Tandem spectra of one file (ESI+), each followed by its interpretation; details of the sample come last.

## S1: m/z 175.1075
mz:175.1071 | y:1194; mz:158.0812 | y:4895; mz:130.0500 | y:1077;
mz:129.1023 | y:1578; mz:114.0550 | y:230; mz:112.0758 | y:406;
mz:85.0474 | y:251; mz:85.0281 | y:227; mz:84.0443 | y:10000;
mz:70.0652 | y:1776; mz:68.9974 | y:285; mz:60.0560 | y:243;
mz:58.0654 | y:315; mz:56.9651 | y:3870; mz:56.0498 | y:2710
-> Likely Theanine, CCNC(=O)CCC(N)C(=O)O (C7H14N2O3, [M+H]+). Class: Carboxylic acids and derivatives. Eluted at 1.4 min.
Fragment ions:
- 175.1071 C7H15N2O3+ (precursor)
- 158.0812 C7H12NO3+ loss of NH3
- 130.0500 C5H8NO3+ loss of C2H7N
- 129.1023 C6H13N2O+ loss of CH2O2
- 112.0758 C6H10NO+ loss of CH5NO2
- 84.0443 C4H6NO+ loss of C3H9NO2
- 70.0652 C4H8N+
- 56.0498 C3H6N+
Candidates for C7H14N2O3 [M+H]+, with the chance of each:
- Theanine, CCNC(=O)CCC(N)C(=O)O 0.85
- not listed 0.15

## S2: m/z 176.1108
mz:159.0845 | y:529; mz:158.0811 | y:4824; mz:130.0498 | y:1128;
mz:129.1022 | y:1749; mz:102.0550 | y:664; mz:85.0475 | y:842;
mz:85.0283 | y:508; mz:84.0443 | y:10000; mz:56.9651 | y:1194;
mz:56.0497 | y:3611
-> Tentatively Theanine, CCNC(=O)CCC(N)C(=O)O (C7H14N2O3, [M+H]+). Class: Carboxylic acids and derivatives. The selected precursor is its M+1 isotope peak. Eluted at 1.6 min.

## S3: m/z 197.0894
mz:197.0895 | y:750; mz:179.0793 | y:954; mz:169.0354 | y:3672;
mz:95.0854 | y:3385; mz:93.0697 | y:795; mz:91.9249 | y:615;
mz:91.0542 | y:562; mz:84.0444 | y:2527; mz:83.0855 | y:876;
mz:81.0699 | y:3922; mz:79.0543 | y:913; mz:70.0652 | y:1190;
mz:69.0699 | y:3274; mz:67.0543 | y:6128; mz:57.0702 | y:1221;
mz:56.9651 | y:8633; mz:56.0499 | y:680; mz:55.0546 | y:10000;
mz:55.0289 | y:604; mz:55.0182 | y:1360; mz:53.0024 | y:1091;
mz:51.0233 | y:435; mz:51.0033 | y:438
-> Likely Theanine, CCNC(=O)CCC(N)C(=O)O (C7H14N2O3, [M+Na]+). Class: Carboxylic acids and derivatives. Another ion of the same compound would help confirm this. Eluted at 1.6 min.
Fragment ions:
- 197.0895 C7H14N2NaO3+ (precursor)
- 179.0793 C7H12N2NaO2+ loss of H2O
- 95.0854 C7H11+
- 93.0697 C7H9+
- 91.0542 C7H7+
- 84.0444 C4H6NO+
- 83.0855 C6H11+
- 81.0699 C6H9+
- 79.0543 C6H7+
- 70.0652 C4H8N+
- 69.0699 C5H9+
- 67.0543 C5H7+
- 57.0702 C4H9+
- 56.0499 C3H6N+
- 55.0546 C4H7+
- 55.0289 C2H3N2+
- 55.0182 C3H3O+
- 53.0024 C3HO+
- 51.0233 C4H3+

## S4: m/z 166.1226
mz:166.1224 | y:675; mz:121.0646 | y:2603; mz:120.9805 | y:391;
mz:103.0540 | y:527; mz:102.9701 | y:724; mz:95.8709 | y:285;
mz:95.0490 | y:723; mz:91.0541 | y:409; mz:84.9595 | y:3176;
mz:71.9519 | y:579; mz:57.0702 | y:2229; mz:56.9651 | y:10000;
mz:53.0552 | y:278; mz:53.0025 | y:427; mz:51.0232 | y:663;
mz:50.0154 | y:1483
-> Ion formula probably C10H16NO+. Some main peaks are unassigned, so the spectrum may be mixed. Eluted at 2.3 min.

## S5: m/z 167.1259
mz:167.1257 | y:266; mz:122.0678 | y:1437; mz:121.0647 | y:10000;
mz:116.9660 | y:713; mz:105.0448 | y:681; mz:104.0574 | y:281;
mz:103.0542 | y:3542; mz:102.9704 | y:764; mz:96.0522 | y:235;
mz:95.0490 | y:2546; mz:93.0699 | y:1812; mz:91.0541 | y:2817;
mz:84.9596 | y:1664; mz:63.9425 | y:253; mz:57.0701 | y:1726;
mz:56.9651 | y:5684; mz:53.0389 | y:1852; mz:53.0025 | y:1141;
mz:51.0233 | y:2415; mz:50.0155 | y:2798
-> No formula scored well. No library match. Eluted at 2.6 min.

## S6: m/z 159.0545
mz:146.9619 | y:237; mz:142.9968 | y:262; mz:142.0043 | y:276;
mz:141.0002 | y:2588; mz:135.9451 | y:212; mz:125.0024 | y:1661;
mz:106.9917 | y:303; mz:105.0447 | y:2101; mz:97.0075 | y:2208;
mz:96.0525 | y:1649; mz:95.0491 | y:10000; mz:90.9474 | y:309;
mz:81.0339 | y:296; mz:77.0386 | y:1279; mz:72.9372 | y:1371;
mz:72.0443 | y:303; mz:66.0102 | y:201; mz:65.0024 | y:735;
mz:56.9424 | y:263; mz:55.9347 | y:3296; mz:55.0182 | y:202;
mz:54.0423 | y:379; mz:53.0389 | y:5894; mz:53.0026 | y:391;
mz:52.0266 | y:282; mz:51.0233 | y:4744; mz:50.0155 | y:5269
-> By mass alone: 105.0447 C6H5N2+, 95.0491 C6H7O+, 77.0386 C6H5+, 53.0389 C4H5+, 51.0233 C4H3+. Tentative formulas, best first: C9H7N2O+ (score 0.41, explains 58%). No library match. Eluted at 3.4 min.

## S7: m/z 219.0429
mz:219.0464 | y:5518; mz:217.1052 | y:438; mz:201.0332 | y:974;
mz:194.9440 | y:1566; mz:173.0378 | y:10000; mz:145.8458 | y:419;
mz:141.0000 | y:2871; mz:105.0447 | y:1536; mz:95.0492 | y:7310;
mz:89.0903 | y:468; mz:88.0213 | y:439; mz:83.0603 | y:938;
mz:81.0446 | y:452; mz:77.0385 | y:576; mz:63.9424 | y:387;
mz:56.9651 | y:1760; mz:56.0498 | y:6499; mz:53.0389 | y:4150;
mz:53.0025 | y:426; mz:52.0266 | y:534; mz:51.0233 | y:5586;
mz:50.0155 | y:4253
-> Losses from the precursor: CH2O2 to 173.0378. Tentative formulas, best first: C7H11N2O4S+ (score 0.83, explains 81%). If right, neutral C7H10N2O4S, [M+H]+. Assuming C7H11N2O4S+: main product ions: 201.0332 C7H9N2O3S+, 173.0378 C6H9N2O2S+, 141.0000 C6H5O2S+, 105.0447 C6H5N2+, 95.0492 C6H7O+, 88.0213 C3H6NS+, 83.0603 C4H7N2+, 81.0446 C4H5N2+, 77.0385 C6H5+, 56.0498 C3H6N+, 53.0389 C4H5+, 53.0025 C3HO+, 51.0233 C4H3+. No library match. Eluted at 3.5 min.

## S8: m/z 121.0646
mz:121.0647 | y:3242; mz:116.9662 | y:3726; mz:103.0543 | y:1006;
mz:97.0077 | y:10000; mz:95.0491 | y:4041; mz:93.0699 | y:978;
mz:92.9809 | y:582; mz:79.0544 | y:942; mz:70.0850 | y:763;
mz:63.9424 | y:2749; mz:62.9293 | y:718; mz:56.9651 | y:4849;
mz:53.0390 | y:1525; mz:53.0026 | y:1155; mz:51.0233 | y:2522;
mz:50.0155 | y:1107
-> The ion is C8H9O+. Possibly formed in the source. Some main peaks are unassigned, so the spectrum may be mixed. Eluted at 3.8 min.

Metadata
Sample origin: Homo sapiens
Instrument: Q Exactive
Material: plasma
Clinical group: first episode psychosis
Dataset: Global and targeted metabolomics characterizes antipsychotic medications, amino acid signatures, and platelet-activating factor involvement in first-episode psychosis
